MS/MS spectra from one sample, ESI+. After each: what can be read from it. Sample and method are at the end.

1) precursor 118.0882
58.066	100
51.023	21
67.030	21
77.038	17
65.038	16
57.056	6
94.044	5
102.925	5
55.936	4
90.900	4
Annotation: By mass alone: 58.066 C3H8N+. No confident formula. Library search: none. Elutes at 1.5 min.

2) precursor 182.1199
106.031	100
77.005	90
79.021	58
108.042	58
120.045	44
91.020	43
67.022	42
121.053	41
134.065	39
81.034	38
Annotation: No confident formula. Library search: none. Elutes at 0.5 min.

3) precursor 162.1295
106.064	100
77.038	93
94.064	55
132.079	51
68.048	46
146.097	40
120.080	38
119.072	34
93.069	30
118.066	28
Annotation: By mass alone: 146.097 C10H12N+, 118.066 C8H8N+. No confident formula. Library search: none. Elutes at 0.7 min.

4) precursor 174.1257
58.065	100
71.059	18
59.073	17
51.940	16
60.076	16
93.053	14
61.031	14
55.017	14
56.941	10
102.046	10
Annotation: By mass alone: 58.065 C3H8N+. Formula candidates: C12H16N+ (32% of fragment height). Top candidate: [M+H]+ of C12H15N. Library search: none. Elutes at 0.2 min.

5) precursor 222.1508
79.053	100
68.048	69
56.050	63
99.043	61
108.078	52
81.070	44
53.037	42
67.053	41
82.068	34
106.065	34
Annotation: By mass alone: 81.070 C6H9+, 56.050 C3H6N+. Formula candidates: C10H24NO2S+ (69% of fragment height). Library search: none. Elutes at 1.0 min.

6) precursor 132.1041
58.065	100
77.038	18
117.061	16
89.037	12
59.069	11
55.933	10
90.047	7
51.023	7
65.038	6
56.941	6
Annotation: By mass alone: 58.065 C3H8N+. No confident formula. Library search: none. Elutes at 1.3 min.

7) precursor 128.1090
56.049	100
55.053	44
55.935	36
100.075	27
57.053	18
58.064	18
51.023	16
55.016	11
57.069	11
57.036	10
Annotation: No confident formula. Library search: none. Elutes at 0.8 min.

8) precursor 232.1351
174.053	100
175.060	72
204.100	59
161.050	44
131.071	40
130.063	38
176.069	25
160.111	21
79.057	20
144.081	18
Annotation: By mass alone: 144.081 C10H10N+. No confident formula. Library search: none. Elutes at 1.0 min.

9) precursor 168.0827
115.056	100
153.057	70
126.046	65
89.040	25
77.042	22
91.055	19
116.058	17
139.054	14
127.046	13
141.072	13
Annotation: Neutral losses: HCN to 141.072. No confident formula. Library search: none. Elutes at 0.9 min.

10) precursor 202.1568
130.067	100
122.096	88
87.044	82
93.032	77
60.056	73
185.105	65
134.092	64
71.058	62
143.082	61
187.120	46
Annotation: No confident formula. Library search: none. Elutes at 1.2 min.

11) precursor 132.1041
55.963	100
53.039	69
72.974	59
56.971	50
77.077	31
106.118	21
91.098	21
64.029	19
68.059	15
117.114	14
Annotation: No confident formula. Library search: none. Elutes at 0.4 min.

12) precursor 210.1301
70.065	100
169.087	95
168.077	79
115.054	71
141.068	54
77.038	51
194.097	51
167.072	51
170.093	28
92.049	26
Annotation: By mass alone: 70.065 C4H8N+. No confident formula. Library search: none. Elutes at 1.2 min.

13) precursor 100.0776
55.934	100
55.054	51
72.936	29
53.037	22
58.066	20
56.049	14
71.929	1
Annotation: Neutral losses: C2H2O to 58.066. By mass alone: 58.066 C3H8N+. No confident formula. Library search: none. Elutes at 0.8 min.

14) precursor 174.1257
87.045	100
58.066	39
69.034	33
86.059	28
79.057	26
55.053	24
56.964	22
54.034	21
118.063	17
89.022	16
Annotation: Best ion formula, uncertain: C12H16N+. A better scan would help confirm this. Much of the strong signal is not assigned to this ion. Elutes at 0.5 min.

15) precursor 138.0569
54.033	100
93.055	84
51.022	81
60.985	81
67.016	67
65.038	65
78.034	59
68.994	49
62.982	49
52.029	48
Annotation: By mass alone: 78.034 C5H4N+. No confident formula. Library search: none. Elutes at 1.4 min.

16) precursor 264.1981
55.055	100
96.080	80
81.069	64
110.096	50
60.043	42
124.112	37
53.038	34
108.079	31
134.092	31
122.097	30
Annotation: Formula candidates: C13H30NO2S+ (84% of fragment height). Under C13H30NO2S+: peaks explained: 124.112 C8H14N+, 122.097 C8H12N+, 110.096 C7H12N+, 108.079 C7H10N+, 96.080 C6H10N+, 81.069 C6H9+, 60.043 C2H6NO+, 55.055 C4H7+, 53.038 C4H5+. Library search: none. Elutes at 1.4 min.

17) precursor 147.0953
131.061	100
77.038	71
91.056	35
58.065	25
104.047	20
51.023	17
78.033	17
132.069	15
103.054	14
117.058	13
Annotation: By mass alone: 58.065 C3H8N+. No confident formula. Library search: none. Elutes at 0.8 min.

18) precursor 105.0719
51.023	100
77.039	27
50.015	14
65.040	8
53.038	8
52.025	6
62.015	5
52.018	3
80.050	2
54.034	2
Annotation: By mass alone: 77.039 C6H5+, 65.040 C5H5+, 51.023 C4H3+. Formula candidates: C5H13S+ (41% of fragment height). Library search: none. Elutes at 0.6 min.

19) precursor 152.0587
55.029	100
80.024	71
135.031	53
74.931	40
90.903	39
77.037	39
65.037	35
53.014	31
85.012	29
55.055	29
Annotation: By mass alone: 53.014 C2HN2+. No confident formula. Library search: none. Elutes at 0.4 min.

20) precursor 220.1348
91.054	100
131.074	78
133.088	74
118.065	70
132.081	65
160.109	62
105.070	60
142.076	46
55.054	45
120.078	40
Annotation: By mass alone: 132.081 C9H10N+, 118.065 C8H8N+, 91.054 C7H7+, 55.054 C4H7+. No confident formula. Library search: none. Elutes at 0.7 min.

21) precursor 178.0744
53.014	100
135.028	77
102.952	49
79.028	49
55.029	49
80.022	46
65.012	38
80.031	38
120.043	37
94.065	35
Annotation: By mass alone: 55.029 C2H3N2+, 53.014 C2HN2+. No confident formula. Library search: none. Elutes at 0.8 min.

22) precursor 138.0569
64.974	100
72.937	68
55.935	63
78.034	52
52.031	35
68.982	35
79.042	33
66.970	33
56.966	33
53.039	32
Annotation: By mass alone: 78.034 C5H4N+, 53.039 C4H5+. No confident formula. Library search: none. Elutes at 0.2 min.

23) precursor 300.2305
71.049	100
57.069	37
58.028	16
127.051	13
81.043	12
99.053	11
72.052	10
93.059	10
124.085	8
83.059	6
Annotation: Formula candidates: C20H30NO+ (43% of fragment height). Top candidate: [M+H]+ of C20H29NO. Under C20H30NO+: fragment formulas: 71.049 C4H7O+, 58.028 C2H4NO+, 57.069 C4H9+. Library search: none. Elutes at 2.2 min.

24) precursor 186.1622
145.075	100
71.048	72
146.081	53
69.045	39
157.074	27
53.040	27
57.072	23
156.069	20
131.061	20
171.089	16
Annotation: By mass alone: 69.045 C3H5N2+, 53.040 C4H5+. No confident formula. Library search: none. Elutes at 1.3 min.

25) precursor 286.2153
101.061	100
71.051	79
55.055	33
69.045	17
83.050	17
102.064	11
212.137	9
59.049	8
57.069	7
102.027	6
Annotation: By mass alone: 101.061 C5H9O2+, 83.050 C5H7O+, 71.051 C4H7O+, 69.045 C3H5N2+, 59.049 C3H7O+, 57.069 C4H9+, 55.055 C4H7+. No confident formula. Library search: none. Elutes at 1.5 min.

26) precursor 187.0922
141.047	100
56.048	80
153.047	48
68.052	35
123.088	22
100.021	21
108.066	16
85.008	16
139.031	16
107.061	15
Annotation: No confident formula. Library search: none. Elutes at 0.4 min.

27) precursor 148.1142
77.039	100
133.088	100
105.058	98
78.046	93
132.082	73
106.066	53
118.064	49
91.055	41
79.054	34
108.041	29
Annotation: C10H14N+; most likely C10H13N as [M+H]+. No structure assigned. Elutes at 0.5 min.
Candidates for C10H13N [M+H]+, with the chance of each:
N-methyl-1,2,3,4-tetrahydroquinoline, CN1CCCc2ccccc21 6%
4-ethenyl-N,N-dimethylaniline, C=Cc1ccc(N(C)C)cc1 4%
Actinidine, Cc1cncc2c1CCC2C 4%
none of these 86%
Fragment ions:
77.039 C6H5+ (C4H9N lost)
79.054 C6H7+ (C4H7N lost)
91.055 C7H7+ (C3H7N lost)
106.066 C7H8N+ (C3H6 lost)
118.064 C8H8N+ (C2H6 lost)

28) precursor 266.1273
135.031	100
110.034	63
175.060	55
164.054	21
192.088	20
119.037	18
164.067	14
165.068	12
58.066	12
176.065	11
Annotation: By mass alone: 58.066 C3H8N+. No confident formula. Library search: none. Elutes at 1.1 min.

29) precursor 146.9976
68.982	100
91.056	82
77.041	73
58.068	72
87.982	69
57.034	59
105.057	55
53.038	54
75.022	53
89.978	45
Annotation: No confident formula. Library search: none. Elutes at 0.9 min.

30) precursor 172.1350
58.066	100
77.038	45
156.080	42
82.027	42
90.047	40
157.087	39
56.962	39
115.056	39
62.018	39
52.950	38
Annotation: By mass alone: 58.066 C3H8N+. No confident formula. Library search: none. Elutes at 1.2 min.

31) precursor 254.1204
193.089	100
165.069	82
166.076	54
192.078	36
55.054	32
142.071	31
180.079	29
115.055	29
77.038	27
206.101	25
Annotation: By mass alone: 115.055 C9H7+, 55.054 C4H7+. No confident formula. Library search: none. Elutes at 0.9 min.

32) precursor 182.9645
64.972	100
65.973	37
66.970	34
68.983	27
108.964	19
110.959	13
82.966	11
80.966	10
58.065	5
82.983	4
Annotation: Reads as inorganic or metal-containing ion. Elutes at 0.2 min.

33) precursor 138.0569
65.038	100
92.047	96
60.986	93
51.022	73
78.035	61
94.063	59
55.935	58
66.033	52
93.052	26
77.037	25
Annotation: Neutral losses: C2H4O2 to 78.035. No confident formula. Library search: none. Elutes at 1.8 min.

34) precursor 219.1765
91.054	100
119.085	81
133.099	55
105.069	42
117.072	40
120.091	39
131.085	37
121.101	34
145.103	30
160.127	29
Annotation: By mass alone: 121.101 C9H13+. No confident formula. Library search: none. Elutes at 2.2 min.

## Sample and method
Source given for the study: Marine sponges, algae and tunicates
Study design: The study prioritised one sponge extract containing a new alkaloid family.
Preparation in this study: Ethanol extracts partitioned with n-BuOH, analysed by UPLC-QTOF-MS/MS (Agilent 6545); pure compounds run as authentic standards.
This injection: material: marine sponge n-BuOH extract; method: UPLC-QTOF MS/MS, Agilent 6545; extract: n-BuOH partition of EtOH extract
Data set: Marine Specimens Lab
Accession: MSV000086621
